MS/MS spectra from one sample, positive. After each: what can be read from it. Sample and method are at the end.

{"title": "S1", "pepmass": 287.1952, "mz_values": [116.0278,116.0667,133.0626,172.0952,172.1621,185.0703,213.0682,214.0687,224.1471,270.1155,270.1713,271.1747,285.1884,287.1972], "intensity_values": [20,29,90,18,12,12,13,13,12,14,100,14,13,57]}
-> Tentative composition C14H27N2O4+. This scan alone may not settle the call. Some main peaks are unassigned, so the spectrum may be mixed. It comes off at 256 s.

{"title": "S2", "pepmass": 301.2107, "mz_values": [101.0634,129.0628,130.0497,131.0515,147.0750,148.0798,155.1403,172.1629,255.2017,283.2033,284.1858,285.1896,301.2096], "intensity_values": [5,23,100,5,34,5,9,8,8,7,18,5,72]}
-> Likely formula C15H28N2O4 ([M+H]+, ion C15H29N2O4+). This scan alone may not settle the call. It comes off at 256 s.
Candidates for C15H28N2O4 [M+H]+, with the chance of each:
  0.21 Gln-C10:0, CCCCCCCCCC(=O)NC(CCC(N)=O)C(=O)O
  0.79 other
Peaks:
  301.2096 C15H29N2O4+ (precursor)
  284.1858 C15H26NO4+
  283.2033 C15H27N2O3+
  147.0750 C5H11N2O3+
  130.0497 C5H8NO3+

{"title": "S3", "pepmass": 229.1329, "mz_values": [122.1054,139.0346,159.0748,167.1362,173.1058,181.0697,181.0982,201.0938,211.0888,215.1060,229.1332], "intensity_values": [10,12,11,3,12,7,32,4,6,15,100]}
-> The ion is C14H17N2O+. This scan alone may not settle the call. It comes off at 256 s.

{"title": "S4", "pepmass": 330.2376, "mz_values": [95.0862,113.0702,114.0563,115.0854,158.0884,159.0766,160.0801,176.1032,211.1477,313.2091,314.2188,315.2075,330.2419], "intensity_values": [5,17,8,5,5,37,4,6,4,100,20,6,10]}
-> [M+H]+ of C16H31N3O4; a weak lead is 5-(carbamoylamino)-2-(decanoylamino)pentanoic acid, CCCCCCCCCC(=O)NC(CCCNC(N)=O)C(=O)O or something close to it. This structure is predicted, not taken from a compound database. It comes off at 257 s.
Candidates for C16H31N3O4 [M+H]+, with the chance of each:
  0.75 5-(carbamoylamino)-2-(decanoylamino)pentanoic acid, CCCCCCCCCC(=O)NC(CCCNC(N)=O)C(=O)O (in silico)
  0.25 other
Peaks:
  330.2419 C16H32N3O4+ (precursor)
  313.2091 C16H29N2O4+
  176.1032 C6H14N3O3+
  159.0766 C6H11N2O3+
  115.0854 C5H11N2O+
  114.0563 C5H8NO2+
  113.0702 C5H9N2O+
  95.0862 C7H11+

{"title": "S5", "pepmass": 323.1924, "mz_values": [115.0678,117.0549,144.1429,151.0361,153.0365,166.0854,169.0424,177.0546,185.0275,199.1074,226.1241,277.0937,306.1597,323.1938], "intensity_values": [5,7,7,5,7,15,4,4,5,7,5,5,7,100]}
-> Tentative composition C15H28N2NaO4+. This ion alone may not settle the call. It comes off at 257 s.

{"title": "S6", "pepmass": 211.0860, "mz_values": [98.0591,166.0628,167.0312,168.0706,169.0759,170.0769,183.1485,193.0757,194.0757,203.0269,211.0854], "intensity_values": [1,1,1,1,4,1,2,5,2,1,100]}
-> [M+H]+ of C13H10N2O, probably 1-acetyl beta carboline, CC(=O)c1nccc2c1[nH]c1ccccc12. This scan alone may not settle the call. It comes off at 258 s.
Candidates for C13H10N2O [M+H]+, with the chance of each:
  0.88 1-acetyl beta carboline, CC(=O)c1nccc2c1[nH]c1ccccc12
  0.12 other
Peaks:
  211.0854 C13H11N2O+ (precursor)
  193.0757 C13H9N2+
  169.0759 C11H9N2+

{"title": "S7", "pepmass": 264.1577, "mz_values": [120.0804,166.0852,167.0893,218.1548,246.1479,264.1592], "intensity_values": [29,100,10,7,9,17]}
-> Tentatively Phe-C6:0, CCCCCC(=O)NC(Cc1ccccc1)C(=O)O (C15H21NO3, [M+H]+). It comes off at 258 s.
Candidates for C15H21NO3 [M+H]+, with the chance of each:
  0.64 Phe-C6:0, CCCCCC(=O)NC(Cc1ccccc1)C(=O)O
  0.07 2-(4-methylpentanoylamino)-3-phenylpropanoic acid, CC(C)CCC(=O)NC(Cc1ccccc1)C(=O)O
  0.29 other
Peaks:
  264.1592 C15H22NO3+ (precursor)
  246.1479 C15H20NO2+
  218.1548 C14H20NO+
  166.0852 C9H12NO2+
  120.0804 C8H10N+

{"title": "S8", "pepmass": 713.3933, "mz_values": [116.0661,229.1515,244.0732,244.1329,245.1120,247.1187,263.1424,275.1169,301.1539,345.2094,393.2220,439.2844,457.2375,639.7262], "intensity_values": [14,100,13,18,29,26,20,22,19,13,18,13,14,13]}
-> Unassigned. It comes off at 261 s.

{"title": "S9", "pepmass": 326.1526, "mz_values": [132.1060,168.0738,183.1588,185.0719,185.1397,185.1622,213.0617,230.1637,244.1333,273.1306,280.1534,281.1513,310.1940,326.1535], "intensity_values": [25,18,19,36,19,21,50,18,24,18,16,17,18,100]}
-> Tentative composition C18H20N3O3+. This scan alone may not settle the call. Some main peaks are unassigned, so the spectrum may be mixed. It comes off at 263 s.

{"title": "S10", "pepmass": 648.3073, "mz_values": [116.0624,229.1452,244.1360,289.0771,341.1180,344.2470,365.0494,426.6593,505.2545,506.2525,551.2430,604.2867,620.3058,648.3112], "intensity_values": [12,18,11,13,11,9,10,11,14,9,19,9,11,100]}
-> Likely formula C31H43N7O7 ([M+Na]+, ion C31H43N7NaO7+). This ion alone may not settle the call. It comes off at 265 s.

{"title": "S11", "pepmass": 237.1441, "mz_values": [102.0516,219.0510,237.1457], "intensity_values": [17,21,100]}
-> Tentative composition C12H22NaO3+. This ion alone may not settle the call. It comes off at 266 s.

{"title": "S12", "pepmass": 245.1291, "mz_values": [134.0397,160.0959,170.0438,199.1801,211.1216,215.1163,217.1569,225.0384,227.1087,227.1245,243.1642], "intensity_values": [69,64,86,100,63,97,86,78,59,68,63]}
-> Tentative composition C14H17N2O2+. This scan alone may not settle the call. It comes off at 266 s.

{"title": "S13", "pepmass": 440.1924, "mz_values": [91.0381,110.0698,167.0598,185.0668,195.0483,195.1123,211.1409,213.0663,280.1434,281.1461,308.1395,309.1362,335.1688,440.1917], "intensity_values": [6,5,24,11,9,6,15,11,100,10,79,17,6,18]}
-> Likely formula C22H25N5O5 ([M+H]+, ion C22H26N5O5+). This scan alone may not settle the call. It comes off at 267 s.
Candidates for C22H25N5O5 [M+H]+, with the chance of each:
  0.13 CC(C)CC(NC(=O)c1cc2c(cn1)[nH]c1ccccc12)C(=O)NC(CC(N)=O)C(=O)O (in silico)
  0.87 other
Peaks:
  440.1917 C22H26N5O5+ (precursor)
  335.1688 C16H23N4O4+
  309.1362 C17H17N4O2+
  308.1395 C18H18N3O2+
  213.0663 C12H9N2O2+
  195.1123 C10H15N2O2+
  185.0668 C6H9N4O3+
  167.0598 C11H7N2+
  110.0698 C5H8N3+
  91.0381 C3H7O3+

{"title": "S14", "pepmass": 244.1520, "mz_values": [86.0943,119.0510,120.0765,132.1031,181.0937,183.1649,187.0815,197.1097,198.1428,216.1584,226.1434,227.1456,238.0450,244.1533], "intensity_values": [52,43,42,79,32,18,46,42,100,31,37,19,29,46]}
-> Tentative composition C12H22NO4+. This scan alone may not settle the call. It comes off at 271 s.

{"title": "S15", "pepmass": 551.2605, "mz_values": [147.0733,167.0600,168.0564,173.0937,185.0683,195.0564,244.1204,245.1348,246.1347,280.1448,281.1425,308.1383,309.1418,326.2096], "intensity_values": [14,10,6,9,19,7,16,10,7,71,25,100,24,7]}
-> Likely formula C28H34N6O6 ([M+H]+, ion C28H35N6O6+). This scan alone may not settle the call. It comes off at 271 s.
Peaks:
  280.1448 C17H18N3O+
  195.0564 C12H7N2O+
  168.0564 C10H6N3+
  167.0600 C11H7N2+

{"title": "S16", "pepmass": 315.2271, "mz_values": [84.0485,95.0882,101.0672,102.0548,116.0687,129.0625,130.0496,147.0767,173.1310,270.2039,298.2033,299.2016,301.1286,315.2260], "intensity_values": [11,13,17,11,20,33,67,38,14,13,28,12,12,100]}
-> Likely formula C16H30N2O4 ([M+H]+, ion C16H31N2O4+). It comes off at 272 s.

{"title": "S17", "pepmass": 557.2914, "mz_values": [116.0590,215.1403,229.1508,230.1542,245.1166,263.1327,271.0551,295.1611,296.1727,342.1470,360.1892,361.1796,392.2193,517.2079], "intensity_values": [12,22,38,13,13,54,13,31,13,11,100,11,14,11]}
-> Likely formula C29H40N4O7 ([M+H]+, ion C29H41N4O7+). This scan alone may not settle the call. It comes off at 273 s.
Peaks:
  360.1892 C19H26N3O4+
  342.1470 C18H20N3O4+
  295.1611 C10H23N4O6+
  263.1327 C9H19N4O5+
  245.1166 C15H17O3+

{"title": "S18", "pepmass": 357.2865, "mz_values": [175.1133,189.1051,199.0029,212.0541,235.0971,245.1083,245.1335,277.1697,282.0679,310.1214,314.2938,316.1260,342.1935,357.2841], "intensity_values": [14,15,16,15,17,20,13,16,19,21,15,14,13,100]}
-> Tentative composition C18H37N4O3+. This scan alone may not settle the call. Some main peaks are unassigned, so the spectrum may be mixed. It comes off at 275 s.

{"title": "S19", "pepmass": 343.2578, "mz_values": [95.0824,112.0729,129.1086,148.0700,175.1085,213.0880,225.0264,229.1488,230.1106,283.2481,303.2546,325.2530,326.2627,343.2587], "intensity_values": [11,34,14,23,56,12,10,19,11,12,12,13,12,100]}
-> Tentative composition C18H35N2O4+. This scan alone may not settle the call. It comes off at 283 s.

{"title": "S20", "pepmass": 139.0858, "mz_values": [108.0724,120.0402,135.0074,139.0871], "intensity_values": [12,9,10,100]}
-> Tentative composition C7H11N2O+. This scan alone may not settle the call. It comes off at 284 s.

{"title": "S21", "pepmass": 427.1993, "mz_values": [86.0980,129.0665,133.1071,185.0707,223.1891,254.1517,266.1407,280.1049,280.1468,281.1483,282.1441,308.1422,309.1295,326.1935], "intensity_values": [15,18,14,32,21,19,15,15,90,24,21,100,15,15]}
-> Tentative composition C22H27N4O5+. This scan alone may not settle the call. It comes off at 285 s.
Peaks:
  308.1422 C18H18N3O2+
  282.1441 C13H20N3O4+
  280.1468 C17H18N3O+
  185.0707 C11H9N2O+
  133.1071 C4H13N4O+
  129.0665 C5H9N2O2+
  86.0980 C5H12N+

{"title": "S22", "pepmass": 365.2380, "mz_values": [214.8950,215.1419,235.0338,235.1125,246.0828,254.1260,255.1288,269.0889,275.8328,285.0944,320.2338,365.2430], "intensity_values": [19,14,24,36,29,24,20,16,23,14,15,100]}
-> Tentative composition C18H34N2NaO4+. This ion alone may not settle the call. It comes off at 285 s.

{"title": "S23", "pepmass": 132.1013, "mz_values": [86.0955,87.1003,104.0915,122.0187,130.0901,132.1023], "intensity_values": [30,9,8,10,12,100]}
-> Likely formula C6H13NO2 ([M+H]+, ion C6H14NO2+). It comes off at 286 s.

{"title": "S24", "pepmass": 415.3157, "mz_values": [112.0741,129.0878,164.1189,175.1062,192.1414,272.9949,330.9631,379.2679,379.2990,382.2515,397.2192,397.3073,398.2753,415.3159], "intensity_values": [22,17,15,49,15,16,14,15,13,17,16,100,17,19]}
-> Tentative composition C27H43O3+. This spectrum alone may not be enough to confirm it. Some main peaks are unassigned, so the spectrum may be mixed. It comes off at 286 s.

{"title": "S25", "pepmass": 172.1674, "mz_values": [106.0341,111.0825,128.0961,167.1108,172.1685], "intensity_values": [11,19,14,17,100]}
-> Tentative composition C10H22NO+. This scan alone may not settle the call. It comes off at 287 s.

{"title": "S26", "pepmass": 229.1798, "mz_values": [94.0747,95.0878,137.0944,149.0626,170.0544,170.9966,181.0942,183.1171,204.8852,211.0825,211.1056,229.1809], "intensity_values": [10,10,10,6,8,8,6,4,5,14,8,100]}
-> Tentative composition C13H25O3+. This scan alone may not settle the call. It comes off at 288 s.

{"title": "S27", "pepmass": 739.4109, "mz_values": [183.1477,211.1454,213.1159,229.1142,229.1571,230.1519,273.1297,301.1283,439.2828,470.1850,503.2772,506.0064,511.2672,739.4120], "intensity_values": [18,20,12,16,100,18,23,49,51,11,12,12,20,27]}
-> Likely formula C37H54N8O8 ([M+H]+, ion C37H55N8O8+). This scan alone may not settle the call. It comes off at 290 s.

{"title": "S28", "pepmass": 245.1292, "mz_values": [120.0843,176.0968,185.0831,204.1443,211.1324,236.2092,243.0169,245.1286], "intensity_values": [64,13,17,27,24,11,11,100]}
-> Tentative composition C14H17N2O2+. This scan alone may not settle the call. Some main peaks are unassigned, so the spectrum may be mixed. It comes off at 290 s.

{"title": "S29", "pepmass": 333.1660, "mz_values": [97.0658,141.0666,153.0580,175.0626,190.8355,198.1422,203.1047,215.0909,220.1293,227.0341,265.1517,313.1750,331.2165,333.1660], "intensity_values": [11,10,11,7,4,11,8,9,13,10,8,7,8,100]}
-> Likely formula C17H26O5 ([M+Na]+, ion C17H26NaO5+). This ion alone may not settle the call. It comes off at 293 s.
Peaks:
  333.1660 C17H26NaO5+ (precursor)
  97.0658 C6H9O+

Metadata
Species: Staphylococcus epidermidis
Acquired on: maXis
Preparation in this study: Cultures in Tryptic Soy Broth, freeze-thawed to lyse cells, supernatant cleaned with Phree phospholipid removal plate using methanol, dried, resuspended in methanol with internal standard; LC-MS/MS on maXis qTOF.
Extract: methanol
Medium: Tryptic Soy Broth
Setting: healthy human skin isolate
Material: bacterial culture supernatant extract
Study: Staphylococcus healthy skin isolates
